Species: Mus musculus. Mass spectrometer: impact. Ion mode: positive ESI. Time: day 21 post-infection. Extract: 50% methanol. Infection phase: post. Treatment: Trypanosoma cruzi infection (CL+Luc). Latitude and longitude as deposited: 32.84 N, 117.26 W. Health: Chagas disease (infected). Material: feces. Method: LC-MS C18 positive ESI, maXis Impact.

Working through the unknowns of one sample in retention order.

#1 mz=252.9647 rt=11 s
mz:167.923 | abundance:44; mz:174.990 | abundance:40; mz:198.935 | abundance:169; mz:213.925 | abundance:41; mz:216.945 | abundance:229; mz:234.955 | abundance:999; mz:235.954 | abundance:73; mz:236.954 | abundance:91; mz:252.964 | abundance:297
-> Reads as inorganic or metal-containing ion. Estimated probability 0.80.

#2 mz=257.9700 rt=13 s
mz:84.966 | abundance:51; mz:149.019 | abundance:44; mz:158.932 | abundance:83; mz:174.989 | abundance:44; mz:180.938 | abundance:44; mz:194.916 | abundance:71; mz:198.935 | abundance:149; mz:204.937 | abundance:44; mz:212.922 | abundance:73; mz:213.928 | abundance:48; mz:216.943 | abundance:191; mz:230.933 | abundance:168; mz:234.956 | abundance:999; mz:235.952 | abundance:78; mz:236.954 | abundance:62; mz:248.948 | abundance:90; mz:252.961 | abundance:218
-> Reads as inorganic or metal-containing ion. Estimated probability 0.80.

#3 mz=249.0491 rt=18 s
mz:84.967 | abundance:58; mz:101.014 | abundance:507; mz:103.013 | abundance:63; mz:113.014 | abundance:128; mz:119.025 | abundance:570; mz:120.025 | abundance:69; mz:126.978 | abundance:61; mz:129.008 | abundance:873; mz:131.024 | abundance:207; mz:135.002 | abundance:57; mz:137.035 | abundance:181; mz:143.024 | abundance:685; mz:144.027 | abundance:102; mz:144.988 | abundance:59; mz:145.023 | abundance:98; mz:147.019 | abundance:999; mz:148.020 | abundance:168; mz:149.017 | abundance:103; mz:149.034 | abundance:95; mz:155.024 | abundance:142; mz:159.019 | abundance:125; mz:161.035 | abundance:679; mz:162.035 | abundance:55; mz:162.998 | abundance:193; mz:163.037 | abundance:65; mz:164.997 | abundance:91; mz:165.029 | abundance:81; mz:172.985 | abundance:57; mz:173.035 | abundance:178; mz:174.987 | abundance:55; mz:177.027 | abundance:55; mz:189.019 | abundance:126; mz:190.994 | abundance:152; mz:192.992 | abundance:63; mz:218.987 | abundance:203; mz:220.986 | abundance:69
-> Likely calcium adduct ion: CaC11H14N2Cl+. Estimated probability 0.58.

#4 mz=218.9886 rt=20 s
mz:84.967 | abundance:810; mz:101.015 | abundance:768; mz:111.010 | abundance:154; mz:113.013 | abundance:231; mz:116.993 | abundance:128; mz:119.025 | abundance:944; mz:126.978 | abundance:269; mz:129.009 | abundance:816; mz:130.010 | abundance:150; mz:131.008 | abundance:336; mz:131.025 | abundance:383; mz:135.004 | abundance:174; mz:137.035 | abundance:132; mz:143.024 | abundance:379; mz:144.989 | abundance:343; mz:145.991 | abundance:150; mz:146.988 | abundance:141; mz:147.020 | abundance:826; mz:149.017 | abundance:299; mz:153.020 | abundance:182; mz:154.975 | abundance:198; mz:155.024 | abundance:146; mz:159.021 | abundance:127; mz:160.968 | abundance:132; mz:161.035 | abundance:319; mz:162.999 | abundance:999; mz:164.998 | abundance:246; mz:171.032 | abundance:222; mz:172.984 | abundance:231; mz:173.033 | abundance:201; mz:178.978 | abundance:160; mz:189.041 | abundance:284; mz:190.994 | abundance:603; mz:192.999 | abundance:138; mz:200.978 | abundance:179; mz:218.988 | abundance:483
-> Mass differences fit H2O to 200.978, CO to 190.994, C2H2O3 to 144.989.

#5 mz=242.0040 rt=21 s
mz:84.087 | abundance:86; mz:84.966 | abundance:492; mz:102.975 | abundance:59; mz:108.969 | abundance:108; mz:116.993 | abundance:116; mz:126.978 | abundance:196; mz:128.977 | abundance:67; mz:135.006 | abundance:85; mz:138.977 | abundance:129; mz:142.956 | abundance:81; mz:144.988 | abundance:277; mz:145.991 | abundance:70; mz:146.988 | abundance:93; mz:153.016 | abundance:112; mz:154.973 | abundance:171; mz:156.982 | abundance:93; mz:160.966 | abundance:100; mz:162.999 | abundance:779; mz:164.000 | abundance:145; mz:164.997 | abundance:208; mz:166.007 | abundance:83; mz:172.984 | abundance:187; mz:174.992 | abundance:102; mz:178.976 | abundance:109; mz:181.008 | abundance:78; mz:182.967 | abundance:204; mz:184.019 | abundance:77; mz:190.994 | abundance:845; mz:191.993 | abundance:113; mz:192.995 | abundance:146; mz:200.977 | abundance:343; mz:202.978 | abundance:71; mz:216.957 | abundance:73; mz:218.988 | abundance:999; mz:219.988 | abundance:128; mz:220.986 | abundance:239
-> Reads as inorganic or metal-containing ion. Estimated probability 0.80.

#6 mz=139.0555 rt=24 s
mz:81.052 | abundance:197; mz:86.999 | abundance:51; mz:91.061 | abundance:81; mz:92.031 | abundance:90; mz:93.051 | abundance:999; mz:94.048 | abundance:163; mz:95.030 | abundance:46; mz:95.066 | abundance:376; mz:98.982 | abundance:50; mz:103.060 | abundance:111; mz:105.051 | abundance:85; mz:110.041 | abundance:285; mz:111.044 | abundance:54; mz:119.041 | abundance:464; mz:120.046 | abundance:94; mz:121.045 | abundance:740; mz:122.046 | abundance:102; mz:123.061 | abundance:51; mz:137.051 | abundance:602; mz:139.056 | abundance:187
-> Mass differences fit H2O to 121.045, CO2 to 95.066.

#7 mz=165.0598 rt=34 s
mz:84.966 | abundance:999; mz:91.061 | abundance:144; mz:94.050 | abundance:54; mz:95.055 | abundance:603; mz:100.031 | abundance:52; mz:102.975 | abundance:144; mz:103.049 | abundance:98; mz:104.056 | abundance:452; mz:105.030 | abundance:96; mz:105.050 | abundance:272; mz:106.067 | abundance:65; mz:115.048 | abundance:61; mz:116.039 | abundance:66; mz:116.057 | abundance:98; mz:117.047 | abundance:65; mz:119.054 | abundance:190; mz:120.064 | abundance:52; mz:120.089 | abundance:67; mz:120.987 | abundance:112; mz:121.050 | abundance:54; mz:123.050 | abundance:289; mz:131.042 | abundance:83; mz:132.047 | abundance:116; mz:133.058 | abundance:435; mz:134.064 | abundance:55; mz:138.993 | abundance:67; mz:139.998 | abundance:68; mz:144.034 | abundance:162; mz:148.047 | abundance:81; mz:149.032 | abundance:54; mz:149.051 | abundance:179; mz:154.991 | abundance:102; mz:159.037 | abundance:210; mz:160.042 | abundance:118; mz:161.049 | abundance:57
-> Reads as inorganic or metal-containing ion. This scan alone may not settle the call. Estimated probability 0.66.

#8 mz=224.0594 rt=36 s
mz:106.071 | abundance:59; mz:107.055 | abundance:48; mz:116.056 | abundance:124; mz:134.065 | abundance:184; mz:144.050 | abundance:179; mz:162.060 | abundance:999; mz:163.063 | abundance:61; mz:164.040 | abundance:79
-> Best ion formula, uncertain: C7H14NO5S+. This ion alone may not settle the call. Estimated probability 0.70.
Peak formulas, by exact mass: 164.040 C5H10NO3S+ loss of C2H4O2; 162.060 C6H12NO2S+ loss of CH2O3; 134.065 C5H12NOS+ loss of C2H2O4
